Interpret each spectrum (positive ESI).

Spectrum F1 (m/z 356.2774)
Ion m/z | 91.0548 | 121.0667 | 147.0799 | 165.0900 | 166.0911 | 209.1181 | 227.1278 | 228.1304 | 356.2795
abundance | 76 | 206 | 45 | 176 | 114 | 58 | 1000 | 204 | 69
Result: Fragment formulas: 227.1278 C12H19O4+, 165.0900 C10H13O2+. Tentatively CC(C)(C)CC(C)(C)c1ccc(OCCOCCOCCO)cc1 (C20H34O4, [M+NH4]+). It comes off at 5.5 min.
Structure candidates for C20H34O4 [M+NH4]+, most likely first: CC(C)(C)CC(C)(C)c1ccc(OCCOCCOCCO)cc1 0.62; CCCCCC(C)(C)c1ccc(OCCOCCOCCO)cc1 0.06; other 0.32

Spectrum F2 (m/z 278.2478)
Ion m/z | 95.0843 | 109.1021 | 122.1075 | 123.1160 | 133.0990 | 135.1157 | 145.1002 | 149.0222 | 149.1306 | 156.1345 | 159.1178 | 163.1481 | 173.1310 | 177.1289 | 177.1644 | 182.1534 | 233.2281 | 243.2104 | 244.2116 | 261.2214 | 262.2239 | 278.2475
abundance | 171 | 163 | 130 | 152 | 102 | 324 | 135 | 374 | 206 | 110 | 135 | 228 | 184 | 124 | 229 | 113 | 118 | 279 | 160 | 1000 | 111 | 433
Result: Neutral losses: NH3 to 261.2214, H2O + NH3 to 243.2104. Assigned ions: 261.2214 C18H29O+, 243.2104 C18H27+, 177.1644 C13H21+, 163.1481 C12H19+, 135.1157 C10H15+, 109.1021 C8H13+. Tentatively the lipid FA 18:3 amide (C18H31NO, [M+H]+). It comes off at 6.4 min.

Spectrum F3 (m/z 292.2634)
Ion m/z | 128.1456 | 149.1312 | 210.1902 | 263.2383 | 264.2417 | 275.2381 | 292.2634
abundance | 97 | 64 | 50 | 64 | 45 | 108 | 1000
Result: Assigned ions: 275.2381 C19H31O+, 263.2383 C18H31O+. The ion is C19H34NO+. It comes off at 6.7 min.

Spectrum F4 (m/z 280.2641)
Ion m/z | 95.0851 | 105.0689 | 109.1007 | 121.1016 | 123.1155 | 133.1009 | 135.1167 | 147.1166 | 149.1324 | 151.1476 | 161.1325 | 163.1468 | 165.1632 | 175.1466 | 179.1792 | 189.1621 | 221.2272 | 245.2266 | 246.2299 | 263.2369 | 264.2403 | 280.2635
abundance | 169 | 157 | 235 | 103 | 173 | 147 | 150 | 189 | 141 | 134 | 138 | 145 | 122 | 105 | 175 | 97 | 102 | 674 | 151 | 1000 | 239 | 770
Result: Neutral losses: NH3 to 263.2369, H2O + NH3 to 245.2266. Peaks explained: 263.2369 C18H31O+, 245.2266 C18H29+, 109.1007 C8H13+. Tentative composition C18H34NO+. It comes off at 7.1 min.

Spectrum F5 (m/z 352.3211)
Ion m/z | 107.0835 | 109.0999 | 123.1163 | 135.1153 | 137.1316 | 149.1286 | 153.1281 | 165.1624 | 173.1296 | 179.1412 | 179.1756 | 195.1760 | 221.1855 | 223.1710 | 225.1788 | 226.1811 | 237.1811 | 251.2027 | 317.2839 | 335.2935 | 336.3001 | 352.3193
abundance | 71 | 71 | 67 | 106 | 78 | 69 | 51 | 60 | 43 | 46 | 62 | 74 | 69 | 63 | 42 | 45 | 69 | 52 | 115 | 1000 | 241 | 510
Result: Neutral losses: NH3 to 335.2935, H2O + NH3 to 317.2839. The ion is C22H42NO2+. A better scan would help confirm this. It comes off at 7.6 min.

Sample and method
Organism or sample type: Cyanobacteria
MS platform: maXis
Title: Cyanobacteria Plate 32 33 34
Repository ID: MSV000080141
